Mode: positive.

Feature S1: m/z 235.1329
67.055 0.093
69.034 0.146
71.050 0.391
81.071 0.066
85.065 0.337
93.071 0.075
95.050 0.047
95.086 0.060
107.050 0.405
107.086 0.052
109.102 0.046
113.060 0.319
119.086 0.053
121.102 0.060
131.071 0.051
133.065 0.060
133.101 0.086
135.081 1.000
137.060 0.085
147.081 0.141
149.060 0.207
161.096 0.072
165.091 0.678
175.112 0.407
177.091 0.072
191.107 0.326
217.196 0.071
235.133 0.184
C14H19O3+; most likely C14H18O3 as [M+H]+. No structure assigned. RT = 5.0 min.
Peak assignments: 67.055 C5H7+; 69.034 C4H5O+; 71.050 C4H7O+; 81.071 C6H9+; 85.065 C5H9O+; 93.071 C7H9+; 95.050 C6H7O+; 95.086 C7H11+; 107.050 C7H7O+; 107.086 C8H11+; 109.102 C8H13+; 113.060 C6H9O2+; 119.086 C9H11+; 131.071 C6H11O3+; 133.065 C9H9O+; 133.101 C10H13+; 135.081 C9H11O+; 137.060 C8H9O2+; 147.081 C10H11O+; 149.060 C9H9O2+; 161.096 C11H13O+; 165.091 C10H13O2+; 175.112 C12H15O+; 177.091 C11H13O2+; 191.107 C12H15O2+; 235.133 precursor

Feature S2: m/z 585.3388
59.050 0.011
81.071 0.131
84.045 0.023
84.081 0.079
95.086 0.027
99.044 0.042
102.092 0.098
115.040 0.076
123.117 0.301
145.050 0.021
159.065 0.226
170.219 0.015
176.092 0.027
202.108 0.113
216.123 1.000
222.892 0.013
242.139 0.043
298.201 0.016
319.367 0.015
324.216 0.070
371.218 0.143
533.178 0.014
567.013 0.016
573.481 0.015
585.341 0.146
Tentative composition C29H49N2O10+. RT = 5.0 min.
Peak assignments: 81.071 C6H9+; 84.081 C5H10N+; 99.044 C5H7O2+; 102.092 C5H12NO+; 115.040 C5H7O3+; 159.065 C7H11O4+; 202.108 C9H16NO4+; 216.123 C10H18NO4+; 371.218 C18H31N2O6+; 585.341 precursor

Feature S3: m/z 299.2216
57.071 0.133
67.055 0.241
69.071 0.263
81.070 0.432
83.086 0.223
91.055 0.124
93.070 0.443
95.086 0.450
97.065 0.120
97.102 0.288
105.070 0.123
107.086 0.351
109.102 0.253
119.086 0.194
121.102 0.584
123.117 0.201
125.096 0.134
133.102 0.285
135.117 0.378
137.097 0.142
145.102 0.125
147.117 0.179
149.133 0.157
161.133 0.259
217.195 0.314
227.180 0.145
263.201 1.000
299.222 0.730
The ion is C17H31O4+. RT = 5.1 min.
Peak assignments: 57.071 C4H9+; 67.055 C5H7+; 69.071 C5H9+; 81.070 C6H9+; 83.086 C6H11+; 91.055 C7H7+; 93.070 C7H9+; 95.086 C7H11+; 97.065 C6H9O+; 97.102 C7H13+; 105.070 C8H9+; 107.086 C8H11+; 109.102 C8H13+; 119.086 C9H11+; 125.096 C8H13O+; 133.102 C10H13+; 135.117 C10H15+; 137.097 C9H13O+; 145.102 C11H13+; 147.117 C11H15+; 149.133 C11H17+; 161.133 C12H17+; 227.180 C17H23+; 263.201 C17H27O2+; 299.222 precursor

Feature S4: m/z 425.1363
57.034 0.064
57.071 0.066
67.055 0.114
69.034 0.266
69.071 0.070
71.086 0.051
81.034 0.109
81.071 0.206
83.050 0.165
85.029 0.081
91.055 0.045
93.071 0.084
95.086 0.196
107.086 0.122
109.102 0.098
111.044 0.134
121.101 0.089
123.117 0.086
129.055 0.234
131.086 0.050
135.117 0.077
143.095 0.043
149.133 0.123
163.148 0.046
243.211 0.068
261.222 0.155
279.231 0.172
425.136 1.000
Small ions: 149.133 C11H17+, 135.117 C10H15+, 131.086 C10H11+, 129.055 C6H9O3+, 111.044 C6H7O2+, 109.102 C8H13+, 107.086 C8H11+, 95.086 C7H11+, 93.071 C7H9+, 91.055 C7H7+, 85.029 C4H5O2+, 83.050 C5H7O+, 81.071 C6H9+, 81.034 C5H5O+, 69.071 C5H9+, 69.034 C4H5O+, 67.055 C5H7+, 57.071 C4H9+. Commonly read as 91.055 (benzyl or tropylium), though other structures fit. Candidate ion formulas, none certain: C20H26O8P+ (score 0.26, explains 85%); C21H26ClO7+ (score 0.13, explains 85%). RT = 5.1 min

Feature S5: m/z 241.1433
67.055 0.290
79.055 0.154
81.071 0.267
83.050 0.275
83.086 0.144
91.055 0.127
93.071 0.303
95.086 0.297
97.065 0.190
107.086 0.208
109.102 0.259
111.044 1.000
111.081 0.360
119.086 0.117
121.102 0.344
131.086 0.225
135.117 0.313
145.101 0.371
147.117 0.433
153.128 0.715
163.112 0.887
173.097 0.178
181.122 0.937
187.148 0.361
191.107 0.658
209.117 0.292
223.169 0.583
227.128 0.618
C13H21O4+; most likely C13H20O4 as [M+H]+. No structure assigned. RT = 5.2 min.
Possible structures for C13H20O4 [M+H]+ (probability): methyl 7-(3-hydroxy-5-oxocyclopenten-1-yl)heptanoate, COC(=O)CCCCCCC1=CC(O)CC1=O 0.09; methyl 7-(2,5-dioxocyclopentyl)heptanoate, COC(=O)CCCCCCC1C(=O)CCC1=O 0.09; methyl 7-(2-methyl-5-oxo-2H-furan-4-yl)heptanoate, COC(=O)CCCCCCC1=CC(C)OC1=O 0.04; methyl 7-(4-hydroxy-5-oxocyclopenten-1-yl)heptanoate, COC(=O)CCCCCCC1=CCC(O)C1=O 0.04; not listed 0.74
Peak assignments: 67.055 C5H7+; 79.055 C6H7+; 81.071 C6H9+; 83.050 C5H7O+; 83.086 C6H11+; 91.055 C7H7+; 93.071 C7H9+; 95.086 C7H11+; 97.065 C6H9O+; 107.086 C8H11+; 109.102 C8H13+; 111.044 C6H7O2+; 111.081 C7H11O+; 119.086 C9H11+; 131.086 C10H11+; 135.117 C10H15+; 145.101 C11H13+; 147.117 C11H15+; 153.128 C10H17O+; 163.112 C11H15O+; 173.097 C12H13O+; 181.122 C11H17O2+; 191.107 C12H15O2+; 227.128 C12H19O4+

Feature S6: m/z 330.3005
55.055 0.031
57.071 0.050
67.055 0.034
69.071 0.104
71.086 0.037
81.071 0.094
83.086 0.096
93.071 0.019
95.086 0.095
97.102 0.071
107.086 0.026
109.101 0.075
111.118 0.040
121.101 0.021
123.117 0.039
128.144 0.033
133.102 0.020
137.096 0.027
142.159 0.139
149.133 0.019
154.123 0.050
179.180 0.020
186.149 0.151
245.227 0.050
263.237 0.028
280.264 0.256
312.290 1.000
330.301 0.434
C19H40NO3+; most likely C19H39NO3 as [M+H]+. No structure assigned. RT = 5.2 min

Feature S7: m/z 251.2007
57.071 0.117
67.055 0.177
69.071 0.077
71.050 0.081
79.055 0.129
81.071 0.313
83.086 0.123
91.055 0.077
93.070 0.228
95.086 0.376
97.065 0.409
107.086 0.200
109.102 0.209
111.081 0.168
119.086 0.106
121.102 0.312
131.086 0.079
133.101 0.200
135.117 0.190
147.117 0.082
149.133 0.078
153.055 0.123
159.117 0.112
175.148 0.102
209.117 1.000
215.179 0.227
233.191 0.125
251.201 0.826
The ion is C16H27O2+. RT = 5.2 min.
Peak assignments: 57.071 C4H9+; 67.055 C5H7+; 69.071 C5H9+; 71.050 C4H7O+; 79.055 C6H7+; 81.071 C6H9+; 83.086 C6H11+; 91.055 C7H7+; 93.070 C7H9+; 95.086 C7H11+; 97.065 C6H9O+; 107.086 C8H11+; 109.102 C8H13+; 111.081 C7H11O+; 119.086 C9H11+; 131.086 C10H11+; 133.101 C10H13+; 135.117 C10H15+; 147.117 C11H15+; 149.133 C11H17+; 233.191 C16H25O+; 251.201 precursor

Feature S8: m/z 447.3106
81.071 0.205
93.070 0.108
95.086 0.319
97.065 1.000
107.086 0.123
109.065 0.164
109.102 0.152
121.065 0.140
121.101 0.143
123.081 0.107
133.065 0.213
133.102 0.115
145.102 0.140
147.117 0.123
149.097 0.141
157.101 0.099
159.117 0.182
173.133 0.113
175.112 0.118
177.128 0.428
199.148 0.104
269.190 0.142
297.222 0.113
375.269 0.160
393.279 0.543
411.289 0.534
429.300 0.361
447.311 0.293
C27H43O5+; most likely C27H42O5 as [M+H]+. No structure assigned. Class: Steroids and steroid derivatives. RT = 5.2 min.
Possible structures for C27H42O5 [M+H]+ (probability): CC(CCC(O)C(C)C(=O)O)C1CCC2C3C(O)CC4=CC(=O)CCC4(C)C3CCC12C 0.10; not listed 0.90
Peak assignments: 81.071 C6H9+; 93.070 C7H9+; 95.086 C7H11+; 97.065 C6H9O+; 107.086 C8H11+; 109.065 C7H9O+; 109.102 C8H13+; 121.065 C8H9O+; 123.081 C8H11O+; 133.065 C9H9O+; 133.102 C10H13+; 145.102 C11H13+; 147.117 C11H15+; 149.097 C10H13O+; 157.101 C12H13+; 159.117 C12H15+; 173.133 C13H17+; 175.112 C12H15O+; 177.128 C12H17O+; 199.148 C15H19+; 297.222 C21H29O+; 375.269 C27H35O+; 429.300 C27H41O4+; 447.311 precursor

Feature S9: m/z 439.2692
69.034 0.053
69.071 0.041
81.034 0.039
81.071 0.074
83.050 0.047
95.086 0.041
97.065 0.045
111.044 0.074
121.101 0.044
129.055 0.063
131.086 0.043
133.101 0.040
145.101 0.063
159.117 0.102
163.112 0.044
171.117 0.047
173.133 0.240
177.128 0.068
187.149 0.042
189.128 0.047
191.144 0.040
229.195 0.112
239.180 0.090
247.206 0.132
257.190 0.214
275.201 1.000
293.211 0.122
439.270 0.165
Tentative composition C24H39O7+. RT = 5.3 min

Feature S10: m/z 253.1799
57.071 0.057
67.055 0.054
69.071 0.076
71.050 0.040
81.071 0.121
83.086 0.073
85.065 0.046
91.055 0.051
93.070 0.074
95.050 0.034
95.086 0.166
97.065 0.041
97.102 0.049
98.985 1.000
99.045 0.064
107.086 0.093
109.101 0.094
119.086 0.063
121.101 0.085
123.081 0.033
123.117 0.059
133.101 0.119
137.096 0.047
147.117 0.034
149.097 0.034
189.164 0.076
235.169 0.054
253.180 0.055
The ion is C15H25O3+. Much of the strong signal is not assigned to this ion. RT = 5.3 min

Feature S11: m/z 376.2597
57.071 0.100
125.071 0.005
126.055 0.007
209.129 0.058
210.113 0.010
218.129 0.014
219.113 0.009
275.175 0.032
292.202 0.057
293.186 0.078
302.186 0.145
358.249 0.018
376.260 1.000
The ion is C21H34N3O3+. RT = 5.4 min

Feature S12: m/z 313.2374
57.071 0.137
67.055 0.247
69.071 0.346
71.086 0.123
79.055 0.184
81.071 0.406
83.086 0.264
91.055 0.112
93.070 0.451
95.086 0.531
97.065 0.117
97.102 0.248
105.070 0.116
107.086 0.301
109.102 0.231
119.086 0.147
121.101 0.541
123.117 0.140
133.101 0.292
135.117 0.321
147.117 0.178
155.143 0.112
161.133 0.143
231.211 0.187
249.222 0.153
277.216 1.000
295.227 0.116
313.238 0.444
The ion is C18H33O4+. RT = 5.4 min.
Peak assignments: 57.071 C4H9+; 67.055 C5H7+; 69.071 C5H9+; 71.086 C5H11+; 79.055 C6H7+; 81.071 C6H9+; 83.086 C6H11+; 91.055 C7H7+; 93.070 C7H9+; 95.086 C7H11+; 97.065 C6H9O+; 97.102 C7H13+; 105.070 C8H9+; 107.086 C8H11+; 109.102 C8H13+; 119.086 C9H11+; 133.101 C10H13+; 135.117 C10H15+; 147.117 C11H15+; 155.143 C10H19O+; 161.133 C12H17+; 231.211 C17H27+; 249.222 C17H29O+; 313.238 precursor

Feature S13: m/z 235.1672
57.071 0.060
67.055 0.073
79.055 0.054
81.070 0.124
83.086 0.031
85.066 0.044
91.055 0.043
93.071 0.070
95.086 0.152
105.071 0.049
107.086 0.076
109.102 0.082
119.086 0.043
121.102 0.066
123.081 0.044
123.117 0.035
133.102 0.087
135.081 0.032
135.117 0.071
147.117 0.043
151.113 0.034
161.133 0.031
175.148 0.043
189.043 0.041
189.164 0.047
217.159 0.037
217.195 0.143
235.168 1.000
C13H24NaO2+; most likely C13H24O2 as [M+Na]+. No structure assigned. Another ion of the same compound would help confirm this. RT = 5.4 min.
Peak assignments: 57.071 C4H9+; 67.055 C5H7+; 79.055 C6H7+; 81.070 C6H9+; 83.086 C6H11+; 85.066 C5H9O+; 91.055 C7H7+; 93.071 C7H9+; 95.086 C7H11+; 105.071 C8H9+; 107.086 C8H11+; 109.102 C8H13+; 119.086 C9H11+; 123.081 C8H11O+; 133.102 C10H13+; 135.117 C10H15+; 147.117 C11H15+; 151.113 C10H15O+; 161.133 C12H17+; 175.148 C13H19+; 235.168 precursor

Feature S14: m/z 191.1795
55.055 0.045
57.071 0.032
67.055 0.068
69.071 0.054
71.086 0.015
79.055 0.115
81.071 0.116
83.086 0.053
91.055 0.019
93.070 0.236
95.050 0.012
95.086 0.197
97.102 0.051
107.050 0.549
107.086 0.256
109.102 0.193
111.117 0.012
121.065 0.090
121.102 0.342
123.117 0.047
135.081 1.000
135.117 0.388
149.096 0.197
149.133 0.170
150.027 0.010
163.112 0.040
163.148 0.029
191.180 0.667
The ion is C14H23+. RT = 5.4 min.
Peak assignments: 55.055 C4H7+; 67.055 C5H7+; 69.071 C5H9+; 79.055 C6H7+; 81.071 C6H9+; 83.086 C6H11+; 93.070 C7H9+; 95.086 C7H11+; 97.102 C7H13+; 107.086 C8H11+; 109.102 C8H13+; 135.117 C10H15+; 149.133 C11H17+; 191.180 precursor

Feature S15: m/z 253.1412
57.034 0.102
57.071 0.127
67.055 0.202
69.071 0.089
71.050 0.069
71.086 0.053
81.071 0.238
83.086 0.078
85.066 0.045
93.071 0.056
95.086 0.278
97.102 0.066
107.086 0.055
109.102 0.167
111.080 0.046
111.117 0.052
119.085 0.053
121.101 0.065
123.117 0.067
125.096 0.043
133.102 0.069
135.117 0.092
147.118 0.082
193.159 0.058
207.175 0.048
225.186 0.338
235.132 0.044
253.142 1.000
Tentative composition C12H22NaO4+. RT = 5.7 min.
Peak assignments: 57.034 C3H5O+; 57.071 C4H9+; 67.055 C5H7+; 69.071 C5H9+; 71.050 C4H7O+; 71.086 C5H11+; 81.071 C6H9+; 83.086 C6H11+; 85.066 C5H9O+; 93.071 C7H9+; 95.086 C7H11+; 97.102 C7H13+; 107.086 C8H11+; 109.102 C8H13+; 111.080 C7H11O+; 111.117 C8H15+; 119.085 C9H11+; 125.096 C8H13O+; 133.102 C10H13+; 135.117 C10H15+; 147.118 C11H15+; 235.132 C12H20NaO3+; 253.142 precursor

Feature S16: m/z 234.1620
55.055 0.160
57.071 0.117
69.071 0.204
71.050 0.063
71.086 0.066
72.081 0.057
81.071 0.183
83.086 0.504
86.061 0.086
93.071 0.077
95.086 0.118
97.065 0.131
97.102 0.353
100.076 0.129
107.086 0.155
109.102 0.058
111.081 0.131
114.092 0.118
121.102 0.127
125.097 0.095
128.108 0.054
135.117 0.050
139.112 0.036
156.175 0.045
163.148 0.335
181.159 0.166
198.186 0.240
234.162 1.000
Tentatively 12-chlorododecanamide, NC(=O)CCCCCCCCCCCCl or a related isomer (C12H24ClNO, [M+H]+). RT = 5.7 min.
Possible structures for C12H24ClNO [M+H]+ (probability): 12-chlorododecanamide, NC(=O)CCCCCCCCCCCCl 0.66; not listed 0.34
Peak assignments: 55.055 C4H7+; 57.071 C4H9+; 69.071 C5H9+; 71.050 C4H7O+; 71.086 C5H11+; 72.081 C4H10N+; 81.071 C6H9+; 83.086 C6H11+; 86.061 C4H8NO+; 93.071 C7H9+; 95.086 C7H11+; 97.065 C6H9O+; 97.102 C7H13+; 100.076 C5H10NO+; 107.086 C8H11+; 109.102 C8H13+; 111.081 C7H11O+; 114.092 C6H12NO+; 125.097 C8H13O+; 128.108 C7H14NO+; 156.175 C10H22N+; 198.186 C12H24NO+; 234.162 precursor

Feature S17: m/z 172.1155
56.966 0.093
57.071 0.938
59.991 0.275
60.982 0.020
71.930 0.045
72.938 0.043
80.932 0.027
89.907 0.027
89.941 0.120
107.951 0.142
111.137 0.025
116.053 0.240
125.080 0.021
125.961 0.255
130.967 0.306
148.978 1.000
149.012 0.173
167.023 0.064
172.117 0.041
Tentative composition C9H18NS+. The call may need more than this one scan. Much of the strong signal is not assigned to this ion. RT = 5.8 min

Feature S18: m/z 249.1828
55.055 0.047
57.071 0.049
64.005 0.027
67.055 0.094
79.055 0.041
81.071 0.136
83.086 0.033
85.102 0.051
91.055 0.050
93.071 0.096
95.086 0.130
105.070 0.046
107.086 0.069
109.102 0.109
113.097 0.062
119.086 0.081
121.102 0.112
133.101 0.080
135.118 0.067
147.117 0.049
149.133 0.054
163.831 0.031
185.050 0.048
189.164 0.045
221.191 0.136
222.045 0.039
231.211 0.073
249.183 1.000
C14H26NaO2+; most likely C14H26O2 as [M+Na]+. No structure assigned. Another ion of the same compound would help confirm this. RT = 5.9 min.
Peak assignments: 55.055 C4H7+; 57.071 C4H9+; 67.055 C5H7+; 79.055 C6H7+; 81.071 C6H9+; 83.086 C6H11+; 85.102 C6H13+; 91.055 C7H7+; 93.071 C7H9+; 95.086 C7H11+; 105.070 C8H9+; 107.086 C8H11+; 109.102 C8H13+; 113.097 C7H13O+; 119.086 C9H11+; 133.101 C10H13+; 135.118 C10H15+; 147.117 C11H15+; 149.133 C11H17+; 189.164 C14H21+; 249.183 precursor

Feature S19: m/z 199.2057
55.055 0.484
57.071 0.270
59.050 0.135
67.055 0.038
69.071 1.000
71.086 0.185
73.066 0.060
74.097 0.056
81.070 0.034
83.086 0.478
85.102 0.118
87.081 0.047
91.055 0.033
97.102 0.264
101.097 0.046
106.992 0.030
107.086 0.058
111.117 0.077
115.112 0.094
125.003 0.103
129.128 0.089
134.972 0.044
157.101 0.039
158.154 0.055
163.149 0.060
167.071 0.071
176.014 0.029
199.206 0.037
C13H27O+; most likely C13H26O as [M+H]+. No structure assigned. RT = 5.9 min.
Peak assignments: 55.055 C4H7+; 57.071 C4H9+; 59.050 C3H7O+; 69.071 C5H9+; 71.086 C5H11+; 73.066 C4H9O+; 83.086 C6H11+; 85.102 C6H13+; 87.081 C5H11O+; 97.102 C7H13+; 101.097 C6H13O+; 111.117 C8H15+; 115.112 C7H15O+; 129.128 C8H17O+; 199.206 precursor

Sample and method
Species: Homo sapiens
Instrument: Q Exactive
Run details: extract: methanol-water (4:1); material: cerebrospinal fluid; clinical group: healthy; method: C18 reverse phase, positive mode, Q Exactive
Title: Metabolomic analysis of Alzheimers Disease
